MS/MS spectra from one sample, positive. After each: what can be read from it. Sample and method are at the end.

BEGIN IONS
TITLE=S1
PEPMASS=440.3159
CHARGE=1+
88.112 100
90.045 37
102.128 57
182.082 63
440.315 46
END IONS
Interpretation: Ion formula probably C28H42NO3+. The spectrum may be mixed. Eluted at 19.1 min. CE 30.
Peak assignments: m/z 88.112 C5H14N+; m/z 102.128 C6H16N+; m/z 182.082 C9H12NO3+; m/z 440.315 precursor

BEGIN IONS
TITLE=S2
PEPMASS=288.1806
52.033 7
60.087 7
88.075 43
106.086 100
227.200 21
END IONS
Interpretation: Candidate ion formulas, none certain: C14H26NO5+ 0.62. If C14H26NO5+: fragment formulas: 106.086 C4H12NO2+, 88.075 C4H10NO+. The spectrum may be mixed. Eluted at 19.1 min. CE 30.

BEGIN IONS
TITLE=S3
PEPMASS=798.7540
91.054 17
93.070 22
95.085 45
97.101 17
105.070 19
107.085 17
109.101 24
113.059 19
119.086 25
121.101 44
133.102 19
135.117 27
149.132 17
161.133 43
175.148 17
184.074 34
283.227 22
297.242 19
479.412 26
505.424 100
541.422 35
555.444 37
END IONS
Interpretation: Low-mass fragments fit 149.132 C11H17+, 135.117 C10H15+, 121.101 C9H13+, 113.059 C6H9O2+, 109.101 C8H13+, 107.085 C8H11+, 105.070 C8H9+, 97.101 C7H13+, 95.085 C7H11+, 93.070 C7H9+, 91.054 C7H7+. Commonly read as 91.054 (benzyl or tropylium), though other structures fit. The spectrum may be mixed. Eluted at 19.1 min. CE 30.

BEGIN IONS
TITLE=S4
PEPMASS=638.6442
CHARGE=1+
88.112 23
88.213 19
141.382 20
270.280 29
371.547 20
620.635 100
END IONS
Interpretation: Ion formula C41H84NO3+; adduct and structure open. Eluted at 19.2 min. CE 30.

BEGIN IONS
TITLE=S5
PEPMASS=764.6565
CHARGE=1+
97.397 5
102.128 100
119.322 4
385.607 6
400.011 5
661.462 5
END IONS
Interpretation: Ion formula probably C47H88NO6+. What was isolated is the M+2 isotope of that ion. The spectrum may be mixed. Eluted at 19.3 min. CE 30.

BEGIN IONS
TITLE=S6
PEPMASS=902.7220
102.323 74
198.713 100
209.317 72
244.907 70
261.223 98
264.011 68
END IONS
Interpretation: Ion formula probably C58H96NO6+. A better scan would help confirm this. Much of the strong signal is not assigned to this ion. Eluted at 19.3 min. CE 30.

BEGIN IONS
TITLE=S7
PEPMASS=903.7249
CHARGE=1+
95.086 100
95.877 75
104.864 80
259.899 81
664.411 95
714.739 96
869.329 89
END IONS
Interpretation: Ion formula probably C58H96NO6+. What was isolated is the M+1 isotope of that ion. The spectrum may be mixed. Eluted at 19.3 min. CE 30.

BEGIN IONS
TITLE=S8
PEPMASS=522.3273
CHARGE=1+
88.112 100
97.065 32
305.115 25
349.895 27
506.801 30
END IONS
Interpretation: Low-mass fragments fit 97.065 C6H9O+, 88.112 C5H14N+. Candidate ion formulas, none certain: C25H48NO10+ 0.42. Eluted at 19.3 min. CE 30.

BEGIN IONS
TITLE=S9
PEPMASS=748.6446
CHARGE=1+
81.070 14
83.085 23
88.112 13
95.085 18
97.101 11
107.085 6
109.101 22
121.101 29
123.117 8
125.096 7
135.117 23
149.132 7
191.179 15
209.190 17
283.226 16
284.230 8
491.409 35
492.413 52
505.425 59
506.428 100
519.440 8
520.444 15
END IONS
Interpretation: Ion formula C46H86NO6+; adduct and structure open. Likely class: Glycerolipids. Eluted at 19.3 min. CE 30.
Peak assignments: m/z 81.070 C6H9+; m/z 83.085 C6H11+; m/z 95.085 C7H11+; m/z 97.101 C7H13+; m/z 107.085 C8H11+; m/z 109.101 C8H13+; m/z 121.101 C9H13+; m/z 123.117 C9H15+; m/z 125.096 C8H13O+; m/z 135.117 C10H15+; m/z 149.132 C11H17+; m/z 191.179 C14H23+; m/z 209.190 C14H25O+; m/z 283.226 C17H31O3+; m/z 491.409 C31H55O4+; m/z 505.425 C32H57O4+; m/z 519.440 C33H59O4+

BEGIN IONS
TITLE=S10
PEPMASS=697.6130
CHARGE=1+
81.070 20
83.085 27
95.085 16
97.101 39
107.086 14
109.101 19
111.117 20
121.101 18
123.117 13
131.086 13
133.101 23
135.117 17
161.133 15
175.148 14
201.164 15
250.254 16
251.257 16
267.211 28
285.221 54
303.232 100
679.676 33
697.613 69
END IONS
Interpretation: Ion formula probably C46H81O4+. This ion alone may not settle the call. Eluted at 19.4 min. CE 30.
Peak assignments: m/z 81.070 C6H9+; m/z 83.085 C6H11+; m/z 95.085 C7H11+; m/z 97.101 C7H13+; m/z 107.086 C8H11+; m/z 109.101 C8H13+; m/z 111.117 C8H15+; m/z 121.101 C9H13+; m/z 123.117 C9H15+; m/z 131.086 C10H11+; m/z 133.101 C10H13+; m/z 135.117 C10H15+; m/z 161.133 C12H17+; m/z 175.148 C13H19+; m/z 201.164 C15H21+; m/z 285.221 C20H29O+; m/z 303.232 C20H31O2+; m/z 697.613 precursor

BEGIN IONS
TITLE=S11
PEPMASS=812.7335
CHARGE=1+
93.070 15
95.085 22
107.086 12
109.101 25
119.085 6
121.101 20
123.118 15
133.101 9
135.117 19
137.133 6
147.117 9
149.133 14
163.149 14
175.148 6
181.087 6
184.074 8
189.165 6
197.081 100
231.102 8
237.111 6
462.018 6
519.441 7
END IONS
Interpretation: Low-mass fragments fit 149.133 C11H17+, 135.117 C10H15+, 121.101 C9H13+, 119.085 C9H11+, 109.101 C8H13+, 107.086 C8H11+, 95.085 C7H11+, 93.070 C7H9+. The spectrum may be mixed. Eluted at 19.4 min. CE 30.

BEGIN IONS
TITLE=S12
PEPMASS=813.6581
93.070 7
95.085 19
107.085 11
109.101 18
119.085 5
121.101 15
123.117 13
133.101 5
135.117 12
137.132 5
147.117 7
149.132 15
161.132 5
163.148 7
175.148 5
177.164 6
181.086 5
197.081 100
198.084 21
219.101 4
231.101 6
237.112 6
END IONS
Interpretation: Low-mass fragments fit 163.148 C12H19+, 161.132 C12H17+, 149.132 C11H17+, 147.117 C11H15+, 137.132 C10H17+, 135.117 C10H15+, 123.117 C9H15+, 121.101 C9H13+, 119.085 C9H11+, 109.101 C8H13+, 107.085 C8H11+, 95.085 C7H11+, 93.070 C7H9+. Eluted at 19.4 min. CE 30.

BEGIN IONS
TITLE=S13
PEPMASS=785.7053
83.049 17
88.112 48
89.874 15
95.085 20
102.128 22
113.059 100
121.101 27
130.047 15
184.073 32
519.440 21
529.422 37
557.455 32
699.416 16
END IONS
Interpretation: Low-mass fragments fit 121.101 C9H13+, 113.059 C6H9O2+, 102.128 C6H16N+, 95.085 C7H11+, 88.112 C5H14N+, 83.049 C5H7O+. Eluted at 19.4 min. CE 30.

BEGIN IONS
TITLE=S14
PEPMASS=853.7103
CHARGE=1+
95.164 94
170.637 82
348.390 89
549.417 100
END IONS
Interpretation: Ion formula probably C54H94NO6+. What was isolated is the M+1 isotope of that ion. The spectrum may be mixed. Eluted at 19.4 min. CE 30.

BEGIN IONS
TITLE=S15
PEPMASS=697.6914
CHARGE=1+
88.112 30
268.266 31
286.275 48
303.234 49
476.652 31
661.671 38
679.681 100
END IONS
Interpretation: Tentatively the lipid Cer 44:0;O3 (C44H89NO4, [M+H]+). What was isolated is the M+1 isotope of that ion. Eluted at 19.4 min. CE 30.

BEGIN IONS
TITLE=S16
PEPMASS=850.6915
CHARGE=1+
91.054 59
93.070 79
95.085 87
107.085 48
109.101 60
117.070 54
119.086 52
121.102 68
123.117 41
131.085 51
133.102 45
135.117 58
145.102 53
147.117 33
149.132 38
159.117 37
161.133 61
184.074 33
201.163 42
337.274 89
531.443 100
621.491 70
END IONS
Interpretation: Low-mass fragments fit 149.132 C11H17+, 135.117 C10H15+, 131.085 C10H11+, 119.086 C9H11+, 117.070 C9H9+, 109.101 C8H13+, 107.085 C8H11+, 95.085 C7H11+, 93.070 C7H9+, 91.054 C7H7+. Commonly read as 91.054 (benzyl or tropylium), though other structures fit. Eluted at 19.5 min. CE 30.

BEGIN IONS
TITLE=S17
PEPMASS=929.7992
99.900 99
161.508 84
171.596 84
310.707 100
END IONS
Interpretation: Ion formula probably C58H106NO7+. What was isolated is the M+1 isotope of that ion. The spectrum may be mixed. Eluted at 19.5 min. CE 30.

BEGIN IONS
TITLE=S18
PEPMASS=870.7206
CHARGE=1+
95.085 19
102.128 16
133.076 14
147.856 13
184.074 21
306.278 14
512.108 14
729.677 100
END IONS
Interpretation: Low-mass fragments fit 133.076 C8H9N2+, 95.085 C7H11+. Eluted at 19.5 min. CE 30.

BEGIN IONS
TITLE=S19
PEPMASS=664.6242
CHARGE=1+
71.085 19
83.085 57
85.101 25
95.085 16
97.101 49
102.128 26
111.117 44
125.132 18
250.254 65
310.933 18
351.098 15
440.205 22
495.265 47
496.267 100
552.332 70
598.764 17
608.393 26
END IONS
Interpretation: Ion formula C42H82NO4+; adduct and structure open. A better scan would help confirm this. Eluted at 19.5 min. CE 30.

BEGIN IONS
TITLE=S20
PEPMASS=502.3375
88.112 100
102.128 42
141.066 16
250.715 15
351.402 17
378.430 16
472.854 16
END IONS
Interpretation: Low-mass fragments fit 141.066 C6H9N2O2+, 102.128 C6H16N+, 88.112 C5H14N+. Eluted at 19.5 min. CE 30.

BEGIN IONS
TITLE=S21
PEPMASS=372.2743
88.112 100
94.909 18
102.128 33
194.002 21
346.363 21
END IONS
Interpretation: Ion formula probably C20H38NO5+. The spectrum may be mixed. Eluted at 19.5 min. CE 30.
Possible structures for C20H34O5 [M+NH4]+ (probability): PGD1, CCCCCC(O)C=CC1C(=O)CC(O)C1CCCCCCC(=O)O 26%; alprostadil, CCCCCC(O)C=CC1C(O)CC(=O)C1CCCCCCC(=O)O 3%; something else 71%
Peak assignments: m/z 88.112 C5H14N+; m/z 102.128 C6H16N+

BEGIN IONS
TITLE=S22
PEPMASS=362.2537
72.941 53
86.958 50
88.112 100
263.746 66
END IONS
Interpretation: Ion formula probably C18H36NO6+. This ion alone may not settle the call. Much of the strong signal is not assigned to this ion. The spectrum may be mixed. Eluted at 19.5 min. CE 30.

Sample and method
Organism: Caenorhabditis elegans
MS platform: Thermo Orbitrap ID-X Tribrid
Method: positive mode lipidomics, C18
Genotype: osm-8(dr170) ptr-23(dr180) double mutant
Material: whole worms (day 1 adults)
Time: day 1 adult
Medium: NGM plates with OP50, 51 mM NaCl
Sample: sample source: C.Elegans tissue
Title: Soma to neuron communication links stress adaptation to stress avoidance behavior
